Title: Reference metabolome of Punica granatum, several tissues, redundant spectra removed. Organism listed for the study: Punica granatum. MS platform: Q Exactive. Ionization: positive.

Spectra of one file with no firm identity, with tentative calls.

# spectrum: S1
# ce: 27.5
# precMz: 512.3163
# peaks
[105.0703,100] [C8H9+];
[183.1017,20] [C10H15O3+];
[283.2633,4];
[287.1640,4] [C18H23O3+];
[79.0549,4];
[103.0548,3];
[256.2636,3];
[209.1331,3];
[121.0651,3];
[89.0603,2]
Result: Tentative composition C34H42NO3+.

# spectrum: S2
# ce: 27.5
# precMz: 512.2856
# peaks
[512.2853,100] [C26H42NO9+ (precursor)];
[124.1123,74] [C8H14N+];
[98.0970,30] [C6H12N+];
[286.1651,23] [C14H24NO5+];
[85.0291,18] [C4H5O2+];
[82.0659,13] [C5H8N+];
[131.0857,12] [C10H11+];
[142.1228,12] [C8H16NO+];
[69.0343,12] [C4H5O+];
[127.0392,8] [C6H7O3+];
[149.0962,6] [C10H13O+];
[55.0551,5] [C4H7+];
[79.0550,5] [C6H7+];
[81.0342,5] [C5H5O+];
[97.0289,5] [C5H5O2+];
[93.0702,5] [C7H9+];
[91.0549,4] [C7H7+];
[107.0860,4] [C8H11+];
[96.0811,4] [C6H10N+];
[145.1013,3] [C11H13+];
[99.0442,3] [C5H7O2+];
[109.0290,3] [C6H5O2+];
[70.0552,3];
[67.0550,3];
[105.0704,3];
[268.1544,3];
[81.0705,2];
[83.0497,2];
[119.0858,2];
[121.0651,2];
[121.1014,2];
[57.0342,2];
[70.0657,2];
[191.1067,2];
[111.0445,2];
[184.1332,2]
Result: Tentative composition C26H42NO9+.

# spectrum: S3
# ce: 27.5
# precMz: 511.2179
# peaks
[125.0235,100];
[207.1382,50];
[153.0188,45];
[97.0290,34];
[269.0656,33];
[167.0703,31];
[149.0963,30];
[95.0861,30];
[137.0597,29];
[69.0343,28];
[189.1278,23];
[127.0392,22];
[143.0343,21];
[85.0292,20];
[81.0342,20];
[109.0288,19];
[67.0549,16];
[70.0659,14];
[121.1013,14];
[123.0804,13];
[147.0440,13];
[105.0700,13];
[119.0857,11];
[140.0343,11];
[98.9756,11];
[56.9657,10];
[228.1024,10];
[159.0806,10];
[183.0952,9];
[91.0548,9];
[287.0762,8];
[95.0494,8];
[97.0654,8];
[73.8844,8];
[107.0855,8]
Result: Fragments with one fitting formula: 149.0963 C10H13O+, 143.0343 C6H7O4+, 140.0343 C6H6NO3+, 127.0392 C6H7O3+, 125.0235 C6H5O3+, 123.0804 C8H11O+, 121.1013 C9H13+, 119.0857 C9H11+, 109.0288 C6H5O2+, 107.0855 C8H11+, 105.0700 C8H9+, 97.0654 C6H9O+, 97.0290 C5H5O2+, 95.0861 C7H11+, 95.0494 C6H7O+, 91.0548 C7H7+.

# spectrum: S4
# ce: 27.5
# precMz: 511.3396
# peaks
[511.3399,100] [C30H48NaO5+ (precursor)];
[467.3491,6] [C29H48NaO3+ (loss of CO2)];
[81.0708,1] [C6H9+];
[149.0235,1] [C8H5O3+];
[237.0744,1] [C10H14NaO5+]
Result: Likely formula C30H48O5 ([M+Na]+, ion C30H48NaO5+).
Chance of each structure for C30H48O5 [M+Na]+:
  16% euscaphic acid, CC1CCC2(C(=O)O)CCC3(C)C(=CCC4C5(C)CC(O)C(O)C(C)(C)C5CCC43C)C2C1(C)O
  12% Asiatic Acid, CC1CCC2(C(=O)O)CCC3(C)C(=CCC4C5(C)CC(O)C(O)C(C)(CO)C5CCC43C)C2C1C
  5% bayogenin, CC1(C)CCC2(C(=O)O)CCC3(C)C(=CCC4C5(C)CC(O)C(O)C(C)(CO)C5CCC43C)C2C1
  67% none of these

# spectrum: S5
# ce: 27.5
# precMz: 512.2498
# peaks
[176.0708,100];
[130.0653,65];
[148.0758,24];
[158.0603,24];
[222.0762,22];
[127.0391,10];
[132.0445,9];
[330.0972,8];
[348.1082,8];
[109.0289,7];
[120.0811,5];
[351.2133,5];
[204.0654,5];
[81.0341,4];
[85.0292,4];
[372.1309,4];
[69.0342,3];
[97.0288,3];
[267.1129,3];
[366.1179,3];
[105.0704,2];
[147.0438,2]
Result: Fragments with one fitting formula: 130.0653 C9H8N+, 127.0391 C6H7O3+, 109.0289 C6H5O2+. Commonly read as 130.0653 (indole methylene), though other structures fit.

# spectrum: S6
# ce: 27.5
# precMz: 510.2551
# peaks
[176.0707,100] [C10H10NO2+];
[130.0653,56];
[85.0291,39] [C4H5O2+];
[158.0602,21] [C10H8NO+];
[145.0497,19] [C6H9O4+];
[222.0762,19] [C11H12NO4+];
[148.0758,19];
[127.0393,15] [C6H7O3+];
[97.0290,14] [C5H5O2+];
[123.1171,14] [C9H15+];
[69.0707,12] [C5H9+];
[151.1118,11] [C10H15O+];
[109.0288,10] [C6H5O2+];
[69.0342,10] [C4H5O+];
[132.0444,9];
[330.0970,9];
[348.1073,8];
[163.0604,5] [C6H11O5+];
[204.0656,5] [C11H10NO3+];
[81.0341,5] [C5H5O+];
[81.0706,5] [C6H9+];
[120.0810,5];
[127.1118,4] [C8H15O+];
[61.0292,4];
[91.0396,3];
[71.0499,2];
[366.1187,2];
[99.0446,2];
[109.1013,2];
[279.1126,2];
[370.1515,2]
Result: Tentative composition C22H40NO12+.

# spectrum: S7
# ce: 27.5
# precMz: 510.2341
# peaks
[176.0707,100] [C10H10NO2+];
[130.0653,65] [C9H8N+];
[158.0602,25] [C10H8NO+];
[85.0291,24] [C4H5O2+];
[222.0763,23] [C11H12NO4+];
[148.0757,21] [C9H10NO+];
[127.0392,14] [C6H7O3+];
[145.0499,12] [C6H9O4+];
[132.0445,10] [C8H6NO+];
[97.0290,10] [C5H5O2+];
[151.1119,10] [C10H15O+];
[330.0967,10];
[348.1078,10] [C17H18NO7+ (loss of C8H18O3)];
[109.0288,9] [C6H5O2+];
[123.1174,9] [C9H15+];
[69.0343,6] [C4H5O+];
[69.0706,6] [C5H9+];
[120.0810,6] [C8H10N+];
[204.0652,6] [C11H10NO3+];
[81.0341,4] [C5H5O+];
[127.1120,4] [C8H15O+];
[163.0601,4];
[81.0705,3];
[71.0498,2];
[284.0920,2];
[147.0441,2];
[95.0862,2];
[61.0291,2];
[366.1174,2]
Result: Tentative composition C25H36NO10+.

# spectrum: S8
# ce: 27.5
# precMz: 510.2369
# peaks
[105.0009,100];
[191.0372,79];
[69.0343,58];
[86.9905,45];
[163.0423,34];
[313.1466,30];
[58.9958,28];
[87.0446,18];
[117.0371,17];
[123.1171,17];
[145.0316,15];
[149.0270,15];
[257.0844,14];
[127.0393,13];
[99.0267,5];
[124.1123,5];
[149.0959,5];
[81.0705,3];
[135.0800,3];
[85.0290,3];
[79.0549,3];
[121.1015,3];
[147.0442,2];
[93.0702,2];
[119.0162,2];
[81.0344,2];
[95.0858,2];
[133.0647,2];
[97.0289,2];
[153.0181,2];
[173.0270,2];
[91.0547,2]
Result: Fragments with one fitting formula: 127.0393 C6H7O3+, 124.1123 C8H14N+, 123.1171 C9H15+, 87.0446 C4H7O2+.

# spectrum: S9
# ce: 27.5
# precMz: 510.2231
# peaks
[337.1182,100] [C19H17N2O4+ (loss of C8H15NO3)];
[309.1234,50] [C18H17N2O3+];
[338.1260,33] [C19H18N2O4+•];
[265.1337,32] [C17H17N2O+];
[369.1447,28] [C20H21N2O5+ (loss of C7H11NO2)];
[263.1180,24] [C17H15N2O+];
[279.1128,19] [C17H15N2O2+];
[310.1311,17] [C18H18N2O3+•];
[478.1976,14] [C26H28N3O6+ (loss of CH4O)];
[251.1180,11] [C16H15N2O+];
[249.1022,10] [C16H13N2O+];
[370.1522,9];
[319.1077,9] [C19H15N2O3+ (loss of C8H17NO4)];
[237.1023,8] [C15H13N2O+];
[265.0978,8] [C16H13N2O2+];
[291.1128,8] [C18H15N2O2+];
[250.1101,7];
[295.1079,7] [C17H15N2O3+];
[248.0945,6];
[277.0971,6] [C17H13N2O2+];
[297.1234,5] [C17H17N2O3+];
[293.1284,5] [C18H17N2O2+];
[264.1253,4];
[164.0707,4] [C9H10NO2+];
[510.2229,4] [C27H32N3O7+ (precursor)];
[235.0869,4];
[140.0707,3];
[235.1229,3];
[136.0758,3];
[237.1380,3];
[311.1379,3];
[222.1147,2];
[221.1077,2];
[339.1331,2];
[292.1210,2]
Result: Tentative composition C27H32N3O7+.

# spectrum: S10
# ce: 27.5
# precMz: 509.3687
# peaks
[81.0706,100] [C6H9+];
[95.0861,83] [C7H11+];
[109.1015,60] [C8H13+];
[69.0706,38] [C5H9+];
[67.0550,36] [C5H7+];
[93.0704,33] [C7H9+];
[123.1169,29] [C9H15+];
[83.0862,28] [C6H11+];
[97.1016,26] [C7H13+];
[55.0550,23] [C4H7+];
[121.1014,23] [C9H13+];
[111.1171,22] [C8H15+];
[107.0862,22] [C8H11+];
[85.0290,21] [C4H5O2+];
[95.0494,20] [C6H7O+];
[293.2839,19];
[71.1020,19];
[91.0546,19] [C7H7+];
[79.0550,19] [C6H7+];
[149.1325,17] [C11H17+];
[133.1014,16] [C10H13+];
[151.1479,16] [C11H19+];
[85.0655,15] [C5H9O+];
[83.0500,14] [C5H7O+];
[311.2953,14] [C20H39O2+ (loss of C6H14O7)];
[81.0343,13] [C5H5O+];
[105.0703,13] [C8H9+];
[137.1330,12] [C10H17+];
[125.1325,12] [C9H17+];
[71.0499,12] [C4H7O+];
[161.0957,12] [C11H13O+];
[109.0647,12] [C7H9O+];
[119.0860,11] [C9H11+];
[137.0592,11] [C8H9O2+];
[275.1662,10];
[219.1379,10] [C14H19O2+]
Result: Tentative composition C26H53O9+.

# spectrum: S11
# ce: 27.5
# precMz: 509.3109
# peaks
[81.0706,100] [C6H9+];
[67.0551,81] [C5H7+];
[79.0549,79] [C6H7+];
[93.0705,71] [C7H9+];
[95.0497,66] [C6H7O+];
[91.0548,60] [C7H7+];
[55.0551,59] [C4H7+];
[109.0654,52] [C7H9O+];
[107.0859,51] [C8H11+];
[97.1016,50] [C7H13+];
[95.0861,49] [C7H11+];
[367.2274,45];
[385.2380,45];
[107.0497,44] [C7H7O+];
[105.0705,42] [C8H9+];
[459.2735,42];
[477.2871,42];
[121.1015,40] [C9H13+];
[81.0342,36] [C5H5O+];
[83.0861,35] [C6H11+];
[109.1016,35] [C8H13+];
[125.0963,35] [C8H13O+];
[121.0652,35] [C8H9O+];
[69.0706,34] [C5H9+];
[131.0856,34] [C10H11+];
[219.1385,30] [C14H19O2+];
[119.0858,28] [C9H11+];
[71.0500,27] [C4H7O+];
[149.0962,26] [C10H13O+];
[189.1125,25] [C9H17O4+];
[83.0498,25] [C5H7O+];
[145.1020,23] [C11H13+];
[135.0807,21] [C9H11O+];
[199.1323,21] [C11H19O3+];
[133.1012,21] [C10H13+];
[491.3042,20]
Result: Tentative composition C28H45O8+.

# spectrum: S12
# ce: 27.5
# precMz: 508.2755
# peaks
[202.1074,100] [C9H16NO4+];
[328.1391,67];
[90.0555,36] [C3H8NO2+];
[184.0969,30] [C9H14NO3+];
[124.0760,28] [C7H10NO+];
[364.1599,27] [C15H26NO9+ (loss of C8H16O2)];
[109.0288,25] [C6H5O2+];
[220.1182,22] [C9H18NO5+];
[72.0452,21] [C3H6NO+];
[98.0243,19] [C4H4NO2+];
[262.1285,19] [C11H20NO6+];
[81.0342,18] [C5H5O+];
[116.0345,17] [C4H6NO3+];
[142.0866,16] [C7H12NO2+];
[127.0393,14] [C6H7O3+];
[73.0292,14] [C3H5O2+];
[346.1483,12];
[230.1021,11] [C10H16NO5+];
[211.0965,11] [C11H15O4+];
[55.0188,10] [C3H3O+];
[132.0658,10] [C5H10NO3+];
[127.1120,9] [C8H15O+];
[85.0290,9] [C4H5O2+];
[234.0966,9];
[310.1294,9];
[95.0499,9] [C6H7O+];
[97.0292,9] [C5H5O2+];
[154.0502,8] [C7H8NO3+];
[85.0654,8] [C5H9O+];
[69.0706,7] [C5H9+];
[70.0295,7] [C3H4NO+];
[69.0343,7] [C4H5O+];
[67.0550,7] [C5H7+];
[83.0499,6] [C5H7O+];
[160.0968,6] [C7H14NO3+];
[113.0601,6] [C6H9O2+]
Result: Tentative composition C23H42NO11+.

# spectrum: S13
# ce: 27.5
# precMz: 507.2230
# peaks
[137.0235,100] [C7H5O3+];
[133.1013,73] [C10H13+];
[137.0962,41] [C9H13O+];
[191.1431,38] [C13H19O+];
[107.0860,19] [C8H11+];
[155.0340,16] [C7H7O4+];
[209.1538,14] [C13H21O2+];
[121.0286,14] [C7H5O2+];
[121.1013,14] [C9H13+];
[299.0757,12] [C13H15O8+];
[81.0707,12] [C6H9+];
[127.0394,11] [C6H7O3+];
[149.1329,10] [C11H17+];
[69.0343,10] [C4H5O+];
[81.0342,9] [C5H5O+];
[105.0703,9] [C8H9+];
[135.0808,8] [C9H11O+];
[95.0861,8] [C7H11+];
[91.0549,8] [C7H7+];
[111.0446,8] [C6H7O2+];
[163.0393,8] [C9H7O3+];
[281.0674,8];
[85.0291,7] [C4H5O2+];
[97.0290,7] [C5H5O2+];
[79.0550,7] [C6H7+];
[109.1015,7] [C8H13+];
[93.0705,7] [C7H9+];
[119.0861,7] [C9H11+];
[139.1116,5] [C9H15O+];
[165.1277,5] [C11H17O+];
[225.1488,5] [C13H21O3+];
[345.0602,5];
[107.0495,5] [C7H7O+];
[122.0729,4];
[67.0549,4] [C5H7+];
[173.1325,4] [C13H17+]
Result: Likely formula C26H34O10 ([M+H]+, ion C26H35O10+).

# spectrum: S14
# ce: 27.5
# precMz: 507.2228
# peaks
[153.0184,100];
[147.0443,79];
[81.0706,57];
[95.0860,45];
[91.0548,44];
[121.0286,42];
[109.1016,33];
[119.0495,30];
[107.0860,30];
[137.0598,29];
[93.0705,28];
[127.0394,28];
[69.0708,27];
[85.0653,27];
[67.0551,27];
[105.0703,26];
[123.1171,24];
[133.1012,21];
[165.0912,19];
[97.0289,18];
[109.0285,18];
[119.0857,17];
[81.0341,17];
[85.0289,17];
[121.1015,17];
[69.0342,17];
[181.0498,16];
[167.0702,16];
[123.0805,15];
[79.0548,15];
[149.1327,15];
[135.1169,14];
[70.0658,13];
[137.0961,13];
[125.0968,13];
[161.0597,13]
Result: Fragments with one fitting formula: 165.0912 C10H13O2+, 149.1327 C11H17+, 137.0961 C9H13O+, 137.0598 C8H9O2+, 135.1169 C10H15+, 133.1012 C10H13+, 127.0394 C6H7O3+, 125.0968 C8H13O+, 123.1171 C9H15+, 123.0805 C8H11O+, 121.1015 C9H13+, 119.0857 C9H11+, 109.1016 C8H13+, 109.0285 C6H5O2+, 107.0860 C8H11+, 105.0703 C8H9+, 97.0289 C5H5O2+, 95.0860 C7H11+, 91.0548 C7H7+, 85.0653 C5H9O+, 85.0289 C4H5O2+, 81.0341 C5H5O+. Commonly read as 91.0548 (benzyl or tropylium), though other structures fit.

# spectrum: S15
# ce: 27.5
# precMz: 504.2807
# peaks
[244.1546,100] [C12H22NO4+];
[226.1440,31] [C12H20NO3+];
[116.1074,23] [C6H14NO+];
[86.0608,15] [C4H8NO+];
[214.1802,12] [C12H24NO2+];
[406.2077,11] [C18H32NO9+ (loss of C6H10O)];
[142.0865,10] [C7H12NO2+];
[99.0810,9] [C6H11O+];
[342.2270,8];
[98.0969,8] [C6H12N+];
[111.0445,7] [C6H7O2+];
[71.0864,7] [C5H11+];
[85.0290,7] [C4H5O2+];
[208.1339,6] [C12H18NO2+];
[127.0394,6] [C6H7O3+];
[69.0343,6] [C4H5O+];
[96.0814,6] [C6H10N+];
[55.0551,5] [C4H7+];
[119.0856,5] [C9H11+];
[83.0498,5] [C5H7O+];
[95.0861,5] [C7H11+];
[143.1070,4] [C8H15O2+];
[164.1071,4] [C10H14NO+];
[107.0860,4];
[468.3185,4];
[504.2763,4] [C24H42NO10+ (precursor)];
[81.0706,4];
[182.1542,4];
[101.0602,3];
[190.1224,3];
[93.0703,3];
[450.3081,3];
[67.0550,3];
[91.0547,3];
[105.0704,3];
[133.1013,3]
Result: Tentative composition C24H42NO10+.

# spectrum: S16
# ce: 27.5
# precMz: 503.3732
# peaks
[81.0706,100] [C6H9+];
[503.3750,78] [C31H51O5+ (precursor)];
[67.0551,67] [C5H7+];
[79.0550,35] [C6H7+];
[93.0705,33] [C7H9+];
[95.0861,24] [C7H11+];
[91.0548,23] [C7H7+];
[55.0551,20] [C4H7+];
[105.0704,17] [C8H9+];
[107.0860,17] [C8H11+];
[133.1015,15] [C10H13+];
[121.1016,14] [C9H13+];
[69.0707,14] [C5H9+];
[119.0859,13] [C9H11+];
[123.1171,13] [C9H15+];
[85.0655,11] [C5H9O+];
[109.1016,10] [C8H13+];
[83.0863,10] [C6H11+];
[131.0858,10] [C10H11+];
[135.1171,10] [C10H15+];
[187.1337,9] [C10H19O3+];
[145.1012,7] [C11H13+];
[147.1167,6] [C11H15+];
[159.1170,6] [C12H15+];
[95.0497,5] [C6H7O+];
[71.0499,5] [C4H7O+];
[151.1116,5] [C10H15O+];
[53.0395,4] [C4H5+];
[161.1324,4] [C12H17+];
[411.3236,4];
[81.0342,4] [C5H5O+];
[117.0704,4] [C9H9+];
[261.2225,4];
[173.1332,4];
[97.1019,3];
[65.0394,3]
Result: Tentative composition C31H51O5+.
